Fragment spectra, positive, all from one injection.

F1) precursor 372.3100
(59.050,27) (C3H7O+),(70.066,5) (C4H8N+),(84.081,15) (C5H10N+),(87.045,6) (C4H7O2+),(89.060,100),(101.060,3),
(103.076,10) (C5H11O2+),(104.107,4),(130.086,4),(133.086,49),(147.101,15) (C7H15O3+),(147.113,3),
(177.112,12),(191.128,11) (C9H19O4+),(209.138,4),(239.148,4),(297.190,4),(355.232,33)
Result: Best ion formula, uncertain: C21H42NO4+. (p = 0.60). Eluted at 3.4 min.

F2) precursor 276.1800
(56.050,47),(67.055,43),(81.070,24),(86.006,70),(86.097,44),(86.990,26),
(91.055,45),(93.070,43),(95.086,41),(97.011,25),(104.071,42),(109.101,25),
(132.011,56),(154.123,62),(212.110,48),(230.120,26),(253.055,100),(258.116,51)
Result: Composition C13H26NO5+; not identified further. This scan alone may not settle the call. Eluted at 3.4 min.

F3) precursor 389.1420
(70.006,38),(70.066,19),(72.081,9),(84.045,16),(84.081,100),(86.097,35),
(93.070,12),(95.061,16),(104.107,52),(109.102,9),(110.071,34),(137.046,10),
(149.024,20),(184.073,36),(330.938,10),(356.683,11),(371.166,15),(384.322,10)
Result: Small ions: 109.102 C8H13+, 104.107 C5H14NO+, 95.061 C5H7N2+, 93.070 C7H9+, 86.097 C5H12N+, 84.081 C5H10N+, 84.045 C4H6NO+, 72.081 C4H10N+, 70.066 C4H8N+. Eluted at 3.4 min.

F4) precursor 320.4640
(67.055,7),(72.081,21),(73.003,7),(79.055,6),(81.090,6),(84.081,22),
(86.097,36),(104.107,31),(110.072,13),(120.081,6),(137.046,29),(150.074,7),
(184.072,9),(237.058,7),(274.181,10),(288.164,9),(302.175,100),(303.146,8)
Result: Small ions: 120.081 C8H10N+, 104.107 C5H14NO+, 86.097 C5H12N+, 84.081 C5H10N+, 79.055 C6H7+, 72.081 C4H10N+, 67.055 C5H7+. Eluted at 3.4 min.

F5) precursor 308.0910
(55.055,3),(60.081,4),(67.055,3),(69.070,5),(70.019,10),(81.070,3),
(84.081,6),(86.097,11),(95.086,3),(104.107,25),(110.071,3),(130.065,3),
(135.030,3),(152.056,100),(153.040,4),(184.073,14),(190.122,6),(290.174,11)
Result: Best ion formula, uncertain: C17H11N5Na+. This scan alone may not settle the call. Much of the strong signal is not assigned to this ion. Eluted at 3.4 min.

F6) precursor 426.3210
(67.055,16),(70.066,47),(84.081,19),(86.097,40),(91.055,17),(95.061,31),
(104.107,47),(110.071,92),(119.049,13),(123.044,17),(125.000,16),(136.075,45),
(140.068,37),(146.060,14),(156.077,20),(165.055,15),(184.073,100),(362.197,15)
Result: Small ions: 104.107 C5H14NO+, 95.061 C5H7N2+, 91.055 C7H7+, 86.097 C5H12N+, 84.081 C5H10N+, 70.066 C4H8N+, 67.055 C5H7+. Eluted at 3.4 min.

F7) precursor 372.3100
(59.050,26) (C3H7O+),(70.066,6) (C4H8N+),(84.081,16) (C5H10N+),(87.044,7) (C4H7O2+),(89.060,100),(101.060,3),
(103.076,12) (C5H11O2+),(104.107,7) (C5H14NO+),(130.086,3),(131.070,2),(133.086,52),(147.101,19) (C7H15O3+),
(147.112,4),(177.111,10),(184.073,2),(191.128,11) (C9H19O4+),(205.144,2),(355.231,26)
Result: Best ion formula, uncertain: C21H42NO4+. (p = 0.60). Eluted at 3.4 min.

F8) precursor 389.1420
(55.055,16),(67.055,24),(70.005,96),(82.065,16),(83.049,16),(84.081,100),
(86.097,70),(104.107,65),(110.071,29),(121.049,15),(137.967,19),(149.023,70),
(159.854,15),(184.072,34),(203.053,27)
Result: Small ions: 104.107 C5H14NO+, 86.097 C5H12N+, 84.081 C5H10N+, 82.065 C5H8N+, 67.055 C5H7+, 55.055 C4H7+. Eluted at 3.4 min.

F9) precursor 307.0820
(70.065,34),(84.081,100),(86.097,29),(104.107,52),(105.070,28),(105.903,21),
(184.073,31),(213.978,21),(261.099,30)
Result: Small ions: 105.070 C8H9+, 104.107 C5H14NO+, 86.097 C5H12N+, 84.081 C5H10N+, 70.065 C4H8N+. Eluted at 3.4 min.

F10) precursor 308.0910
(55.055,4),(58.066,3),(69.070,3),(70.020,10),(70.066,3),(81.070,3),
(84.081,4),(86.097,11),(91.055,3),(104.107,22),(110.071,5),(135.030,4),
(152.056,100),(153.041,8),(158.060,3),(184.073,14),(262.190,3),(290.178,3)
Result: Best ion formula, uncertain: C17H11N5Na+. This scan alone may not settle the call. Much of the strong signal is not assigned to this ion. Eluted at 3.4 min.

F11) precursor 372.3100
(59.050,17) (C3H7O+),(70.066,16) (C4H8N+),(84.081,25) (C5H10N+),(86.097,19) (C5H12N+),(87.044,7) (C4H7O2+),(89.060,100),
(102.055,6) (C4H8NO2+),(104.107,26) (C5H14NO+),(110.072,6),(120.081,6) (C8H10N+),(128.071,5) (C6H10NO2+),(133.086,59),
(140.068,18),(177.112,22),(184.073,19),(286.166,6),(355.129,5),(355.232,28)
Result: Best ion formula, uncertain: C21H42NO4+. (p = 0.60). Eluted at 3.4 min.

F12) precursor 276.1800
(56.965,13),(67.055,13) (C5H7+),(70.066,12) (C4H8N+),(79.055,13) (C6H7+),(81.071,22) (C6H9+),(88.039,14) (C3H6NO2+),
(93.070,13) (C7H9+),(95.085,10) (C7H11+),(110.071,15),(116.966,23),(166.122,14) (C10H16NO+),(184.133,100) (C10H18NO2+),
(208.882,13),(241.054,12),(252.871,19),(253.056,79),(258.162,26),(276.179,69) (C13H26NO5+ precursor)
Result: Ion C13H26NO5+, likely [M+H]+ of C13H25NO5; structure open. This scan alone may not settle the call. (p = 0.90). Eluted at 3.4 min.

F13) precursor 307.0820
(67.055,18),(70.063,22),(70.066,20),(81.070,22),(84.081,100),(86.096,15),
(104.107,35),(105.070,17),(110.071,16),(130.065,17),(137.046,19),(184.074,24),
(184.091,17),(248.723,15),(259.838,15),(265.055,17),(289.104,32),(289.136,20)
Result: Small ions: 130.065 C9H8N+, 104.107 C5H14NO+, 86.096 C5H12N+, 84.081 C5H10N+, 81.070 C6H9+, 70.066 C4H8N+, 67.055 C5H7+. Eluted at 3.4 min.

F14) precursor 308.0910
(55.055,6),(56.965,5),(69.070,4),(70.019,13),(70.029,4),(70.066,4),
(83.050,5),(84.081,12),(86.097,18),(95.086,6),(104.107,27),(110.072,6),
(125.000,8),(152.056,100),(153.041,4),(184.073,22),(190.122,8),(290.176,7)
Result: Best ion formula, uncertain: C17H11N5Na+. This scan alone may not settle the call. Much of the strong signal is not assigned to this ion. Eluted at 3.4 min.

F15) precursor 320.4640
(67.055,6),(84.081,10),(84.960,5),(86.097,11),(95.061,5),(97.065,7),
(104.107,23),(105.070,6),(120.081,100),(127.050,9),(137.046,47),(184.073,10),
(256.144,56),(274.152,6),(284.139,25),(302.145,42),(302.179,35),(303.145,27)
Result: Small ions: 120.081 C8H10N+, 105.070 C8H9+, 104.107 C5H14NO+, 95.061 C5H7N2+, 86.097 C5H12N+, 84.081 C5H10N+, 67.055 C5H7+. Eluted at 3.4 min.

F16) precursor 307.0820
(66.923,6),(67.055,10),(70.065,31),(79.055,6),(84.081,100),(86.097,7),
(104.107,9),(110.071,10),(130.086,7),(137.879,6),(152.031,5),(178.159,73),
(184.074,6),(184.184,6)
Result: Small ions: 104.107 C5H14NO+, 86.097 C5H12N+, 84.081 C5H10N+, 79.055 C6H7+, 70.065 C4H8N+, 67.055 C5H7+. Eluted at 3.4 min.

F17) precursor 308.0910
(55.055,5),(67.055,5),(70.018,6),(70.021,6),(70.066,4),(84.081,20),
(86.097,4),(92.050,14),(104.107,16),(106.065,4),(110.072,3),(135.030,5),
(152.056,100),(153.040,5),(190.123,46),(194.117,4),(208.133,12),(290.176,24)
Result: Best ion formula, uncertain: C17H11N5Na+. This scan alone may not settle the call. Much of the strong signal is not assigned to this ion. Eluted at 3.4 min.

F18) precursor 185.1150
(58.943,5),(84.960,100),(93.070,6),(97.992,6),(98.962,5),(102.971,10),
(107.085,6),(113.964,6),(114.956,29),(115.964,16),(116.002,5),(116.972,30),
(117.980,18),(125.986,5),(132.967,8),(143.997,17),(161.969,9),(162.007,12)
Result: Likely inorganic or metal-containing ion. This scan alone may not settle the call. (p = 0.78). Eluted at 3.5 min.

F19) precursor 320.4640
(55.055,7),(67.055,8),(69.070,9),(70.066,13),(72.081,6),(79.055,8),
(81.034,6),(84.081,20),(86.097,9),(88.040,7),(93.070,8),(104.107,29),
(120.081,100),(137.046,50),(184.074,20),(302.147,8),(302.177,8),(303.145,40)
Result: Small ions: 120.081 C8H10N+, 104.107 C5H14NO+, 93.070 C7H9+, 88.040 C3H6NO2+, 86.097 C5H12N+, 84.081 C5H10N+, 79.055 C6H7+, 72.081 C4H10N+, 70.066 C4H8N+, 69.070 C5H9+, 67.055 C5H7+, 55.055 C4H7+. Eluted at 3.5 min.

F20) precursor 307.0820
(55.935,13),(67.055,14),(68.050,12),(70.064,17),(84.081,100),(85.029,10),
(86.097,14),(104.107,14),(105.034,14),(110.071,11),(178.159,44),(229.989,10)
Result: Small ions: 104.107 C5H14NO+, 86.097 C5H12N+, 85.029 C4H5O2+, 84.081 C5H10N+, 70.064 C4H8N+, 68.050 C4H6N+, 67.055 C5H7+. Eluted at 3.5 min.

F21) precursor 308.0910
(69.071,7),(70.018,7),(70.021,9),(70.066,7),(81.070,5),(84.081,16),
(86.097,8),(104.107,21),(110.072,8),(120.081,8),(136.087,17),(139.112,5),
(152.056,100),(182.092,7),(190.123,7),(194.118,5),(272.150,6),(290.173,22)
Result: Best ion formula, uncertain: C17H11N5Na+. This scan alone may not settle the call. Eluted at 3.5 min.

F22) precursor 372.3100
(67.055,12) (C5H7+),(70.066,25) (C4H8N+),(81.070,21) (C6H9+),(84.045,49) (C4H6NO+),(84.081,28) (C5H10N+),(86.097,24) (C5H12N+),
(89.060,25),(104.107,30) (C5H14NO+),(105.033,12) (C7H5O+),(107.049,20) (C7H7O+),(110.071,13),(130.050,90) (C5H8NO3+),
(145.101,11) (C11H13+),(147.076,100),(184.074,19),(235.115,24),(279.106,12),(355.186,48)
Result: Best ion formula, uncertain: C21H42NO4+. The call may need more than this one scan. (p = 0.71). Eluted at 3.5 min.

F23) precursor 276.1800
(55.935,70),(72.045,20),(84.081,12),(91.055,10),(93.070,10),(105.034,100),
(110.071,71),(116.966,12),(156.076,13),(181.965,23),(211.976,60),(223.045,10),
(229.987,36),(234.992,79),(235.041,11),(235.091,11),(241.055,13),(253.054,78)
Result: Composition C13H26NO5+; not identified further. This scan alone may not settle the call. Much of the strong signal is not assigned to this ion. Eluted at 3.5 min.

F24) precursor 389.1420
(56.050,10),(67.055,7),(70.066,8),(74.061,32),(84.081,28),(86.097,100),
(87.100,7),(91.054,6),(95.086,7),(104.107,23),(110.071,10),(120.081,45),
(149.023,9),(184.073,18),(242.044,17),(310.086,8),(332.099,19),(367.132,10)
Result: Small ions: 104.107 C5H14NO+, 95.086 C7H11+, 91.054 C7H7+, 86.097 C5H12N+, 84.081 C5H10N+, 74.061 C3H8NO+, 70.066 C4H8N+, 67.055 C5H7+, 56.050 C3H6N+. Eluted at 3.5 min.

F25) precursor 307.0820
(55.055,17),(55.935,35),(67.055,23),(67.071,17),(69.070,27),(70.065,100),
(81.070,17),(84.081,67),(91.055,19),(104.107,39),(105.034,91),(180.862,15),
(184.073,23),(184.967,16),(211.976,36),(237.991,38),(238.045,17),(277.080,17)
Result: Best ion formula, uncertain: C16H11N4O3+. The call may need more than this one scan. Eluted at 3.5 min.

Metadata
Organism or sample type: Papio
MS platform: Q Exactive
Preparation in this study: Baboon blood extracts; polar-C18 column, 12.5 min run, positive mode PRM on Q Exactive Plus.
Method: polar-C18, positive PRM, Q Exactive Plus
Material: blood
Title: Massive UTEP BB Pos PRM 04192019
